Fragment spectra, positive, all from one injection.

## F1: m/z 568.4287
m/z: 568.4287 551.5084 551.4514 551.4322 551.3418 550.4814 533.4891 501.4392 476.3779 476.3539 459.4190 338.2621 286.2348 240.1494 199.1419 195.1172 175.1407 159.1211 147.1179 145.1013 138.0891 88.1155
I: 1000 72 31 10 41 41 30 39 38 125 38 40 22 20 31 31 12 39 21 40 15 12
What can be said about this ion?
Low-mass fragments fit 147.1179 C11H15+, 145.1013 C11H13+. RT 5.0 min.

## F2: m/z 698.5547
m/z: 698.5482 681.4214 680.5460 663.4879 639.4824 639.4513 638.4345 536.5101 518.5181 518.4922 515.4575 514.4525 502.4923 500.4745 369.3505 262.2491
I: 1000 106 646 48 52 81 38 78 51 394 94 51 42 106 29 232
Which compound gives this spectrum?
Precursor loses H2O to 680.5460, C6H12O6 to 518.4922. RT 5.6 min.

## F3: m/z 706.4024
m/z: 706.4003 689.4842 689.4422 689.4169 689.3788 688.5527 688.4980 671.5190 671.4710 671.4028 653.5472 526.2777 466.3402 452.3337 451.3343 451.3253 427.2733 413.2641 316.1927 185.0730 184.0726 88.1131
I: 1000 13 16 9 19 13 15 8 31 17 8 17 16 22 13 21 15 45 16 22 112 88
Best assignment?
Precursor loses NH3 to 689.3788. Low-mass fragments fit 88.1131 C5H14N+. RT 4.5 min.

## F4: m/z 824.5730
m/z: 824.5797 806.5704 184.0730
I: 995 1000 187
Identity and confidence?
Ion formula probably C46H81NO9P+. The selected precursor is its M+2 isotope peak. RT 4.6 min.

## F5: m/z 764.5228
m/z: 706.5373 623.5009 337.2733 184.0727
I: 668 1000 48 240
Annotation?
Ion formula C43H75NO8P+; adduct and structure open. RT 6.1 min.

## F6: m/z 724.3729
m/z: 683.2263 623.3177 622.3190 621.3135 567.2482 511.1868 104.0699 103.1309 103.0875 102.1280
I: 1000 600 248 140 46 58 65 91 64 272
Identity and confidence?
Low-mass fragments fit 104.0699 C4H10NO2+, 103.0875 C4H11N2O+, 102.1280 C6H16N+. RT 4.7 min.

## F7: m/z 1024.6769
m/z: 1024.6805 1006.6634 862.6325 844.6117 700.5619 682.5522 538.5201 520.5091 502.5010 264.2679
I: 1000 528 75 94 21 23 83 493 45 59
label: [C52H98NO18+ (precursor)] [C52H96NO17+ (loss of H2O)] - - - - - - [C34H64NO+] [C18H34N+]
Best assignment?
Tentatively iGb3Cer d18:1/16:0, CCCCCCCCCCCCCC=CC(O)C(COC1OC(CO)C(OC2OC(CO)C(O)C(OC3OC(CO)C(O)C(O)C3O)C2O)C(O)C1O)NC(=O)CCCCCCCCCCCCCCC or a related isomer (C52H97NO18, [M+H]+). Estimated probability 0.53. RT 5.7 min.
Structure candidates for C52H97NO18 [M+H]+, most likely first: CCCCCCCCCCCCCC=CC(O)C(COC1OC(CO)C(OC2OC(CO)C(OC3OC(CO)C(O)C(O)C3O)C(O)C2O)C(O)C1O)NC(=O)CCCCCCCCCCCCCCC, p=0.27; iGb3Cer d18:1/16:0, CCCCCCCCCCCCCC=CC(O)C(COC1OC(CO)C(OC2OC(CO)C(O)C(OC3OC(CO)C(O)C(O)C3O)C2O)C(O)C1O)NC(=O)CCCCCCCCCCCCCCC, p=0.07; CCCCCCCCCCCCCC=CC(O)C(COC1OC(COC2OC(COC3OC(CO)C(O)C(O)C3O)C(O)C(O)C2O)C(O)C(O)C1O)NC(=O)CCCCCCCCCCCCCCC, p=0.04; other, p=0.62

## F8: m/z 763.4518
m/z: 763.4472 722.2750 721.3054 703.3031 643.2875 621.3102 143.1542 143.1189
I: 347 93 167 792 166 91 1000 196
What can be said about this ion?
Low-mass fragments fit 143.1542 C8H19N2+, 143.1189 C7H15N2O+. RT 4.7 min.

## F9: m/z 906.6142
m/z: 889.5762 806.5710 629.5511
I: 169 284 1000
label: [C47H86O13P+ (loss of NH3)] - [C41H73O4+]
What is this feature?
Ion formula probably C47H89NO13P+. Estimated probability 0.82. RT 6.1 min.

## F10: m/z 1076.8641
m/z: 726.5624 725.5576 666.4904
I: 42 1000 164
label: - [C45H75NO6+•] [C45H64NO3+]
Annotation?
Ion formula probably C71H114NO6+. Estimated probability 0.72. RT 5.9 min.

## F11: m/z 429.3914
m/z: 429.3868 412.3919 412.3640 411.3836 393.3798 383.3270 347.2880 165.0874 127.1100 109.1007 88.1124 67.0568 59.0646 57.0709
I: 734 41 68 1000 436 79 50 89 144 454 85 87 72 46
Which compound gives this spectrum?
Low-mass fragments fit 109.1007 C8H13+, 88.1124 C5H14N+. RT 4.6 min.

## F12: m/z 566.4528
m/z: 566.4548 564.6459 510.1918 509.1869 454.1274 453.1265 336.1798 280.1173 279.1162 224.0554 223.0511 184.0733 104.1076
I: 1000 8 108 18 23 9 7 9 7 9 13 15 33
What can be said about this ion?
Ion formula probably C30H65NO6P+. RT 4.8 min.

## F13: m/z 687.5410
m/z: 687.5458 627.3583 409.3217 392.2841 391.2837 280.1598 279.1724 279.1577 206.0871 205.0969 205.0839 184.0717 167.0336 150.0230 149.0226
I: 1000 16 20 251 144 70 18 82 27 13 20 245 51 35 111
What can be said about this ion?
Ion formula probably C38H76N2O6P+. RT 5.3 min.

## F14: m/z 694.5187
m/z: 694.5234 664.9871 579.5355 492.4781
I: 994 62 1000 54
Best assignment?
Candidate ion formulas, none certain: C40H73NO6P+ 0.22. RT 5.2 min.

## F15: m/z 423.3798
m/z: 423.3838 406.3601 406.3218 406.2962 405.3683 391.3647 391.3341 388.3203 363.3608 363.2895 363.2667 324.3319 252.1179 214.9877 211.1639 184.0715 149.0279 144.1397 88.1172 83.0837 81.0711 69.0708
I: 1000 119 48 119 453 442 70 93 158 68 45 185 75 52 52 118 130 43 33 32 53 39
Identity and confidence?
Precursor loses H2O to 405.3683. Low-mass fragments fit 69.0708 C5H9+. RT 4.4 min.

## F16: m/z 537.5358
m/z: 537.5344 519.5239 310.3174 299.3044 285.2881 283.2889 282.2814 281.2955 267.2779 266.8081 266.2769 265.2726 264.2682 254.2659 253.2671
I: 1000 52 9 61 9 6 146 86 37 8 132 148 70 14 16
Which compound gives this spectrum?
Likely formula C34H68N2O2 ([M+H]+, ion C34H69N2O2+). RT 7.1 min.

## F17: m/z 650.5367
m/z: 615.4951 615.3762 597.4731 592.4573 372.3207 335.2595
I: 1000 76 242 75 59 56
label: [C39H67O5+ (loss of H2O + NH3)] - - [C35H62NO6+ (loss of C4H10)] - [C21H35O3+]
Identity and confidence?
Ion formula probably C39H72NO6+. Estimated probability 0.56. RT 5.5 min.

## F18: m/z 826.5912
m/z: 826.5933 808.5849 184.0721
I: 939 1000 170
label: [C46H85NO9P+ (precursor)] [C46H83NO8P+ (loss of H2O)] [C9H12O4+•]
What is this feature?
Ion formula probably C46H85NO9P+. This scan alone may not settle the call. Estimated probability 0.70. RT 5.2 min.

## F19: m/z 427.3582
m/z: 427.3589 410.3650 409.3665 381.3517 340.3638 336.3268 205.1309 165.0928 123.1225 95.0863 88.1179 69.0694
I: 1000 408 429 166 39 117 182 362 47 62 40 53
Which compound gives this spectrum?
Ion formula probably C29H47O2+. RT 5.1 min.

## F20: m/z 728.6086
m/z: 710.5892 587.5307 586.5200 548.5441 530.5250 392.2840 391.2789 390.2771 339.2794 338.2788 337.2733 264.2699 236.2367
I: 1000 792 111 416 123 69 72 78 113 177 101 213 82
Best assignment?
Ion formula probably C42H82NO8+. This scan alone may not settle the call. RT 6.8 min.

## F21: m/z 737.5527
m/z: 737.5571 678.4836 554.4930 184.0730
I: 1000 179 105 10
label: [C40H79N2NaO6P+ (precursor)] [C37H70NNaO6P+ (loss of C3H9N)] - -
Identity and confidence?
Likely the lipid SM 35:2;O2 (C40H79N2O6P, [M+Na]+). Estimated probability 0.80. RT 5.8 min.

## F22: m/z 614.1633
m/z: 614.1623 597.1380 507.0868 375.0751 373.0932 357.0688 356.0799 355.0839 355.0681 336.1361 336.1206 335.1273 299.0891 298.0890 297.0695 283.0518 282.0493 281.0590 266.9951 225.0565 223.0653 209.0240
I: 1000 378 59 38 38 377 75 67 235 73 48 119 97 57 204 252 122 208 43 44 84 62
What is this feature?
Candidate ion formulas, none certain: C29H32N3O8S2+ 0.16; C28H28N3O13+ 0.12. Precursor loses NH3 to 597.1380. RT 5.5 min.

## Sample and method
Run details: method: positive mode; run type: pooled QC
Title: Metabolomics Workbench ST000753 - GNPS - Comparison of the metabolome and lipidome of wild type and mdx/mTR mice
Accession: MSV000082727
